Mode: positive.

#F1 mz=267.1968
81.0707[2344] [C6H9+ (loss of C10H18O3)]  93.0709[1331] [C7H9+ (loss of C9H18O3)]  95.0864[2805] [C7H11+ (loss of C9H16O3)]  97.0655[944] [C6H9O+ (loss of C10H18O2)]
107.0863[1277] [C8H11+ (loss of C8H16O3)]  109.1021[1716] [C8H13+ (loss of C8H14O3)]  119.0861[1130] [C9H11+ (loss of C7H16O3)]  121.1019[1207] [C9H13+ (loss of C7H14O3)]
123.0813[1306] [C8H11O+ (loss of C8H16O2)]  125.0969[940] [C8H13O+ (loss of C8H14O2)]  133.1019[1406] [C10H13+ (loss of C6H14O3)]  135.1176[1139] [C10H15+ (loss of C6H12O3)]
137.0969[1094] [C9H13O+ (loss of C7H14O2)]  147.1174[995] [C11H15+ (loss of C5H12O3)]  151.1128[1504] [C10H15O+ (loss of C6H12O2)]  203.1797[1240]
221.1909[2024] [C15H25O+ (loss of CH2O2)]  231.1749[1007]  239.2007[1960]  249.1544[934]
249.1856[8647]  267.1962[10000] [precursor]
-> The ion is C16H27O3+. Elutes at 403 s. Collision energy 25.

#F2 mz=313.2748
81.0706[1818] [C6H9+]  83.0864[2180] [C6H11+]  85.1021[1150] [C6H13+]  90.9773[1194]
95.0865[2397] [C7H11+]  97.1020[1970] [C7H13+]  109.1019[2034] [C8H13+]  111.1177[857] [C8H15+]
121.1018[1071] [C9H13+ (loss of C10H24O3)]  123.1176[1143] [C9H15+ (loss of C10H22O3)]  135.1174[751] [C10H15+ (loss of C9H22O3)]  137.1332[877] [C10H17+ (loss of C9H20O3)]
149.1332[677] [C11H17+ (loss of C8H20O3)]  151.1483[659]  161.1331[658] [C12H17+ (loss of C7H20O3)]  217.1960[1061] [C16H25+ (loss of C3H12O3)]
235.2065[915]  253.2171[737]  271.2271[3542]  277.2175[1467]
295.2285[2289]  313.2749[10000] [precursor]
-> The ion is C19H37O3+. Possibly formed in the source. Elutes at 405 s. Collision energy 25.

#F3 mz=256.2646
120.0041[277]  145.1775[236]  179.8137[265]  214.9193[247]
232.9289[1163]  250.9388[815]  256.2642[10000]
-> Likely inorganic or metal-containing ion. Elutes at 405 s. Collision energy 25.

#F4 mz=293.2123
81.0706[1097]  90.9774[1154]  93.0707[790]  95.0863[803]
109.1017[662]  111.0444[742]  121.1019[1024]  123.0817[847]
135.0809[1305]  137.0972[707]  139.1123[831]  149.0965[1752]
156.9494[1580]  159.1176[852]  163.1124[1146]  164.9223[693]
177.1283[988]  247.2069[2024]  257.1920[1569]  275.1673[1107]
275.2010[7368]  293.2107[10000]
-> Mass differences fit 2 H2O to 257.1920, CH2O2 to 247.2069. Low-mass fragments fit 159.1176 C12H15+, 137.0972 C9H13O+, 123.0817 C8H11O+, 121.1019 C9H13+, 109.1017 C8H13+, 95.0863 C7H11+, 93.0707 C7H9+, 81.0706 C6H9+. Elutes at 402 s. Collision energy 25.

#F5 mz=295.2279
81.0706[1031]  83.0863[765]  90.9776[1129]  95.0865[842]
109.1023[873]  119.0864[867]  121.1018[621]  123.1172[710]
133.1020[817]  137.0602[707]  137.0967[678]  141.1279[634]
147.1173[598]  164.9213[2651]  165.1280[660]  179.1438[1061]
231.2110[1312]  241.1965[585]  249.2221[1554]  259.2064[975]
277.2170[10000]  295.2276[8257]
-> The ion is C18H31O3+. Elutes at 404 s. Collision energy 25.

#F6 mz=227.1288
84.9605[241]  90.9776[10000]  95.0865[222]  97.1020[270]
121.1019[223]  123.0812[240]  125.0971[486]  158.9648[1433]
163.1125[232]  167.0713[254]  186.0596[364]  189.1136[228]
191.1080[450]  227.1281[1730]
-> Best ion formula, uncertain: C12H19O4+. Possibly formed in the source. Some main peaks are unassigned, so the spectrum may be mixed. The spectrum may be mixed. Elutes at 405 s. Collision energy 25.

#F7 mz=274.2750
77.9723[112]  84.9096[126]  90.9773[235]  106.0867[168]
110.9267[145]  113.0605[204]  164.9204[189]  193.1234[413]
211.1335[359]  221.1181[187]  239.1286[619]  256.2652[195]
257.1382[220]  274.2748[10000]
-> Best ion formula, uncertain: C16H36NO2+. Elutes at 403 s. Collision energy 25.

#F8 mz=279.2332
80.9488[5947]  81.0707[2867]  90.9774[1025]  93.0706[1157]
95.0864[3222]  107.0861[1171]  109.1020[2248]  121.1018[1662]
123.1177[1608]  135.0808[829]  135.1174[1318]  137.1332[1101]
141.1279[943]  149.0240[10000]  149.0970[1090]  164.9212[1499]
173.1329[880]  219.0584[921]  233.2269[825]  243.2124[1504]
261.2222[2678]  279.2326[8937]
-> The ion is C18H31O2+. The spectrum may be mixed. Elutes at 401 s. Collision energy 25.

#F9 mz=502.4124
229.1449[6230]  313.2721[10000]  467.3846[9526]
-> The ion is C28H56NO6+. Elutes at 405 s. Collision energy 25.

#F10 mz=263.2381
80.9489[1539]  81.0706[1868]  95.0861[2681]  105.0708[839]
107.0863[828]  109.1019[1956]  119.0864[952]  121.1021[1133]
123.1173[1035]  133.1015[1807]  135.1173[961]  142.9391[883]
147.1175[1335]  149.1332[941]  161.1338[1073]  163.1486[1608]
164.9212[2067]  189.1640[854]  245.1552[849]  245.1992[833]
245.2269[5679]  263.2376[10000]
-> Low-mass fragments fit 161.1338 C12H17+, 149.1332 C11H17+, 147.1175 C11H15+, 123.1173 C9H15+, 121.1021 C9H13+, 119.0864 C9H11+, 109.1019 C8H13+, 107.0863 C8H11+, 105.0708 C8H9+, 95.0861 C7H11+, 81.0706 C6H9+. The spectrum may be mixed. Elutes at 404 s. Collision energy 25.

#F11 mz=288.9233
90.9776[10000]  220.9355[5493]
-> Likely inorganic or metal-containing ion. Elutes at 401 s. Collision energy 25.

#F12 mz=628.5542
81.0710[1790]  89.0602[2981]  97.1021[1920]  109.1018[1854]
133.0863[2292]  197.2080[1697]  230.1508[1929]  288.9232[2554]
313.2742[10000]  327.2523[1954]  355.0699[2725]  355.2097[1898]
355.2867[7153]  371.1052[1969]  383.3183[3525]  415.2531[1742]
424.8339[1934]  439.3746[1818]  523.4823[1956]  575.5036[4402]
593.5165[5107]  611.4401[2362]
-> The ion is C37H74NO6+. This scan alone may not settle the call. Elutes at 403 s. Collision energy 25.

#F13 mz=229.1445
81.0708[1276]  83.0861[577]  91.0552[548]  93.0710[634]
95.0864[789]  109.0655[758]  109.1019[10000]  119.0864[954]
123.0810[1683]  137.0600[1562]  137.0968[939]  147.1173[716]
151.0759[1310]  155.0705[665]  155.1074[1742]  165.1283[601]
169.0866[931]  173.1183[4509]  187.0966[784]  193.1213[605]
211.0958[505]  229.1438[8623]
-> Ranked ion formulas (unconfirmed): C12H21O4+ 0.85. If right, neutral C12H20O4, [M+H]+. Assuming C12H21O4+: assigned ions: 173.1183 C9H17O3+, 169.0866 C9H13O3+, 165.1283 C11H17O+, 155.1074 C9H15O2+, 151.0759 C9H11O2+, 147.1173 C11H15+, 137.0968 C9H13O+, 123.0810 C8H11O+, 119.0864 C9H11+, 109.1019 C8H13+, 109.0655 C7H9O+, 95.0864 C7H11+, 93.0710 C7H9+, 91.0552 C7H7+, 83.0861 C6H11+, 81.0708 C6H9+. Elutes at 403 s. Collision energy 25.

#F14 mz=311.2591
81.0707[4934] [C6H9+]  83.0864[2229] [C6H11+]  93.0711[2188] [C7H9+]  95.0862[5815] [C7H11+]
97.1022[1680] [C7H13+]  109.1016[4722] [C8H13+]  119.0865[1960] [C9H11+ (loss of C10H24O3)]  121.1018[3242] [C9H13+ (loss of C10H22O3)]
123.1177[2612] [C9H15+ (loss of C10H20O3)]  135.1176[2576] [C10H15+ (loss of C9H20O3)]  139.1125[1750] [C9H15O+ (loss of C10H20O2)]  141.1281[2539] [C9H17O+ (loss of C10H18O2)]
149.1334[2256] [C11H17+ (loss of C8H18O3)]  164.9211[7036]  193.1594[1669] [C13H21O+ (loss of C6H14O2)]  247.2069[2247] [C17H27O+ (loss of C2H8O2)]
261.2216[1802]  265.2172[1820]  275.2007[10000]  279.2323[4143]
293.2111[9326]  311.2580[3684] [precursor]
-> Best ion formula, uncertain: C19H35O3+. This spectrum alone may not be enough to confirm it. The spectrum may be mixed. Elutes at 403 s. Collision energy 25.

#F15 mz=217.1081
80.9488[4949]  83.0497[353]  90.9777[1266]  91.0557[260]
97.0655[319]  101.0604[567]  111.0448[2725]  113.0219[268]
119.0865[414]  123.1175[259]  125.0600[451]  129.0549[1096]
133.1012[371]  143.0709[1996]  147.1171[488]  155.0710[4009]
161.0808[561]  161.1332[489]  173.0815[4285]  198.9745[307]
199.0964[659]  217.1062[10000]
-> Low-mass fragments fit 111.0448 C6H7O2+, 101.0604 C5H9O2+, 97.0655 C6H9O+, 83.0497 C5H7O+. The spectrum may be mixed. Elutes at 403 s. Collision energy 25.

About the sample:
Species: Mus musculus
Acquired on: Thermo Q Exactive Plus Orbitrap
Study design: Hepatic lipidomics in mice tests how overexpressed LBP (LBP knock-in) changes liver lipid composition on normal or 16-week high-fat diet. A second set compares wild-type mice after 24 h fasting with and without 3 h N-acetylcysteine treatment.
Material: liver
Method: positive mode, reversed phase C18
Genotype: LBP overexpression knock-in (LBP KI/KI)
Time: 16 weeks
Treatment: normal diet
Project: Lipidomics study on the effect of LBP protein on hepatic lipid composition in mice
